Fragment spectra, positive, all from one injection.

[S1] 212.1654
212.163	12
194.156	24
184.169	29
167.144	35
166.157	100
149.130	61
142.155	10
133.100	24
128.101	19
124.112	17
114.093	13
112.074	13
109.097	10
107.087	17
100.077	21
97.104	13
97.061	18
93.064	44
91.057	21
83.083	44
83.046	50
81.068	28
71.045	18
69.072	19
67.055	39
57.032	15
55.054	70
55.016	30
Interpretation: Likely formula C12H21NO2 ([M+H]+, ion C12H22NO2+). Some main peaks are unassigned, so the spectrum may be mixed. Observed at 17.6 min.

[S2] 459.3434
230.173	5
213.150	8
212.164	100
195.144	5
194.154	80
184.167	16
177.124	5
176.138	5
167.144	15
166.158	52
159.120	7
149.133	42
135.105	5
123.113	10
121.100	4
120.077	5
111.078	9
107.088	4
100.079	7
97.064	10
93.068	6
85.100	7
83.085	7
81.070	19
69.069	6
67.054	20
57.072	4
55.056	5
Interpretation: Best ion formula, uncertain: C24H47N2O6+. Observed at 17.8 min.
Peaks:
  230.173 C12H24NO3+
  212.164 C12H22NO2+
  194.154 C12H20NO+
  177.124 C7H17N2O3+
  166.158 C11H20N+
  149.133 C11H17+
  121.100 C9H13+
  97.064 C6H9O+
  85.100 C6H13+
  83.085 C6H11+
  81.070 C6H9+
  69.069 C5H9+
  67.054 C5H7+

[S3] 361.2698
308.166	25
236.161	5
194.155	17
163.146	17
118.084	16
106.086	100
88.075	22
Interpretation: Low-mass fragments fit 106.086 C4H12NO2+, 88.075 C4H10NO+. Formula: undetermined. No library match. Observed at 17.8 min.

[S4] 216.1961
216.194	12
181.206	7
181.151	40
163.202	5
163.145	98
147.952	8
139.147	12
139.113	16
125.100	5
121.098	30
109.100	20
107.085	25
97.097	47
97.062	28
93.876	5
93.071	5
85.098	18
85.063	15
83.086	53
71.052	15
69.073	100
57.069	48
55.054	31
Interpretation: Composition C12H26NO2+; not identified further. A better scan would help confirm this. Some main peaks are unassigned, so the spectrum may be mixed. Observed at 18.1 min.

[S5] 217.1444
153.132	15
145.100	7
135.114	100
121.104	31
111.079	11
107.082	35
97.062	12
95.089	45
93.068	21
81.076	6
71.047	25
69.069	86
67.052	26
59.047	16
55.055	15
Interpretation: Best ion formula, uncertain: C11H21O4+. A better scan would help confirm this. Some main peaks are unassigned, so the spectrum may be mixed. Observed at 18.8 min.

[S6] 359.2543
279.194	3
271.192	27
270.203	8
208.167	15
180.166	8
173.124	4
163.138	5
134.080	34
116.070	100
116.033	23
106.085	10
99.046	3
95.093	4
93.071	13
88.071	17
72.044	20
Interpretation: Best ion formula, uncertain: C18H35N2O5+. A better scan would help confirm this. Observed at 19.9 min.
Peaks:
  134.080 C5H12NO3+
  116.070 C5H10NO2+
  116.033 C4H6NO3+
  106.085 C4H12NO2+
  72.044 C3H6NO+

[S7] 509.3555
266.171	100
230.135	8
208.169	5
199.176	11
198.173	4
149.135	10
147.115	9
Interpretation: Best ion formula, uncertain: C26H50N2NaO6+. Another ion of the same compound would help confirm this. Observed at 20.1 min.
Peaks:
  266.171 C13H25NNaO3+
  230.135 C9H21NNaO4+
  208.169 C13H22NO+

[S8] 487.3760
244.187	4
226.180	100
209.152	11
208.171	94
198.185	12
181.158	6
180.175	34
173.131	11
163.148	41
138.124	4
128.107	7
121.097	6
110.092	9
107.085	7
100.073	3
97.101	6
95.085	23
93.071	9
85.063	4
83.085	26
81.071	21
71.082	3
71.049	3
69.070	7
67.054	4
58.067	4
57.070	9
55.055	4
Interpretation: Best ion formula, uncertain: C26H51N2O6+. Observed at 20.2 min.
Peaks:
  226.180 C13H24NO2+
  209.152 C13H21O2+
  198.185 C12H24NO+
  181.158 C12H21O+
  180.175 C12H22N+
  173.131 C13H17+
  163.148 C12H19+
  128.107 C7H14NO+
  121.097 C4H13N2O2+
  107.085 C8H11+
  97.101 C7H13+
  95.085 C7H11+
  83.085 C6H11+
  69.070 C5H9+
  57.070 C4H9+

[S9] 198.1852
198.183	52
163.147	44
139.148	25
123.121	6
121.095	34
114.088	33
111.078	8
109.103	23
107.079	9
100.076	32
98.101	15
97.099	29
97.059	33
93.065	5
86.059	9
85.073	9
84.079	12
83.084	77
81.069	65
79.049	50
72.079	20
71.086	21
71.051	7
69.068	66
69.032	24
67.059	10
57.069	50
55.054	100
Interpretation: Composition C12H24NO+; not identified further. A better scan would help confirm this. Observed at 20.2 min.

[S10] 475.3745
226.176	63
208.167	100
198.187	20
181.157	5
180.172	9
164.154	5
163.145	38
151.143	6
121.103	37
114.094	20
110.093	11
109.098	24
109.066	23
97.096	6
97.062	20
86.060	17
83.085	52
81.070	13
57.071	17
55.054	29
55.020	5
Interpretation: Low-mass fragments fit 109.066 C7H9O+, 86.060 C4H8NO+, 83.085 C6H11+, 81.070 C6H9+, 55.054 C4H7+. Formula: undetermined. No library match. Observed at 20.2 min.

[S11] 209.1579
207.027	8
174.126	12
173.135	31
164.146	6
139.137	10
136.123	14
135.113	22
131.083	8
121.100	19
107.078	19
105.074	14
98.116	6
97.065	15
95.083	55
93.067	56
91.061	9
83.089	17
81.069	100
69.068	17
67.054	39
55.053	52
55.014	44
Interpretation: Losses from the precursor: 2 H2O to 173.135. Formula: undetermined. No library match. Observed at 20.3 min.

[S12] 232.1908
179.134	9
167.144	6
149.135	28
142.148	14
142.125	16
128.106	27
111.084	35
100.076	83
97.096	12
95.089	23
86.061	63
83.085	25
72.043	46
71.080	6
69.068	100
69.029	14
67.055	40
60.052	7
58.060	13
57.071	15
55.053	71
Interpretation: Best ion formula, uncertain: C12H26NO3+. Observed at 20.4 min.

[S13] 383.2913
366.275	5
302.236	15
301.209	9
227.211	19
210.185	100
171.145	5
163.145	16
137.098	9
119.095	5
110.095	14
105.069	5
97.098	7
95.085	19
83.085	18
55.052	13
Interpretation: Likely formula C21H38N2O4 ([M+H]+, ion C21H39N2O4+). Observed at 20.4 min.
Peaks:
  301.209 C15H29N2O4+ loss of C6H10
  227.211 C13H27N2O+
  210.185 C13H24NO+
  110.095 C7H12N+
  105.069 C8H9+
  95.085 C7H11+
  83.085 C6H11+

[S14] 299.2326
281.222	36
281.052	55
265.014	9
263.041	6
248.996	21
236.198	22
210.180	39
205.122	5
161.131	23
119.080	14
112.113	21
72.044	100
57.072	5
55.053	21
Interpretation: Best ion formula, uncertain: C16H31N2O3+. A better scan would help confirm this. Observed at 21.4 min.
Peaks:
  281.222 C16H29N2O2+ loss of H2O
  236.198 C15H26NO+ loss of CH5NO2
  161.131 C12H17+
  119.080 C4H11N2O2+
  112.113 C7H14N+
  72.044 C3H6NO+
  55.053 C4H7+

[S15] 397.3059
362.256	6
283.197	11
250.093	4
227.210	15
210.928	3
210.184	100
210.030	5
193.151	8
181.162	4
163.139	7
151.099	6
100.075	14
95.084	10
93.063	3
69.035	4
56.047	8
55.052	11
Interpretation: Best ion formula, uncertain: C22H41N2O4+. Observed at 21.6 min.
Possible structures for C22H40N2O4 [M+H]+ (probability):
  2-[[(Z)-13-(heptanoylamino)tridec-8-enoyl]amino]acetic acid, CCCCCCC(=O)NCCCCC=CCCCCCCC(=O)NCC(=O)O (11%)
  other (89%)
Peaks:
  227.210 C13H27N2O+
  210.184 C13H24NO+
  100.075 C5H10NO+

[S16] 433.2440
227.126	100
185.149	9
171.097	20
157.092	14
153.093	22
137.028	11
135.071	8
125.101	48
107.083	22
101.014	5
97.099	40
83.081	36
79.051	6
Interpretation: Best ion formula, uncertain: C21H37O9+. Observed at 22.0 min.

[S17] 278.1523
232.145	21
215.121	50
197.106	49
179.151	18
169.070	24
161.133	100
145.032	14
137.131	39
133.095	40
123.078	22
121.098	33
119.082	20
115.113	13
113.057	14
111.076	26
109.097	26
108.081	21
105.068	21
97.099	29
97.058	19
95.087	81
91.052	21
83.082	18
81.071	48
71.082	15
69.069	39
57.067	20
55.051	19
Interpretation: Losses from the precursor: CH2O2 to 232.145, C2H8NO4P to 137.131. Low-mass fragments fit 161.133 C12H17+, 108.081 C7H10N+, 81.071 C6H9+, 69.069 C5H9+. Formula: undetermined. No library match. Observed at 22.1 min.

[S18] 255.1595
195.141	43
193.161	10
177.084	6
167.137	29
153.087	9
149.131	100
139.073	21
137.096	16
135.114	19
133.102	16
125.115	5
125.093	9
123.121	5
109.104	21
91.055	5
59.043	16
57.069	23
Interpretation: Best ion formula, uncertain: C14H23O4+. Observed at 22.1 min.

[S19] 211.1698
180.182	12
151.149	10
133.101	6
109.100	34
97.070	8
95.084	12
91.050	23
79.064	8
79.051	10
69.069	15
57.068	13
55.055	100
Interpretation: Likely formula C13H22O2 ([M+H]+, ion C13H23O2+). Observed at 22.2 min.
Possible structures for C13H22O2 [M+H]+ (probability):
  Neryl propionate, CCC(=O)OCC=C(C)CCC=C(C)C (19%)
  4,8-Dimethyl-3,7-nonadien-2-ol acetate, CC(=O)OC(C)C=C(C)CCC=C(C)C (9%)
  [(3E)-4,8-dimethylnona-3,7-dienyl] acetate, CC(=O)OCCC=C(C)CCC=C(C)C (5%)
  1-hydroxy-6,10-dimethylundeca-5,9-dien-2-one, CC(C)=CCCC(C)=CCCC(=O)CO (5%)
  other (62%)
Peaks:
  133.101 C10H13+ loss of C3H10O2
  109.100 C8H13+
  95.084 C7H11+
  69.069 C5H9+
  55.055 C4H7+

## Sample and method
Species: Vibrio cholerae
Instrument: 6530A Q-TOF LC/MS
Medium: Lysogeny Broth
Strain: O1 El Tor A1552 smooth variant
Data set: Vibrio cholerae in planktonic and biofilm growth modes exposed to Ag nanoparticles
Accession: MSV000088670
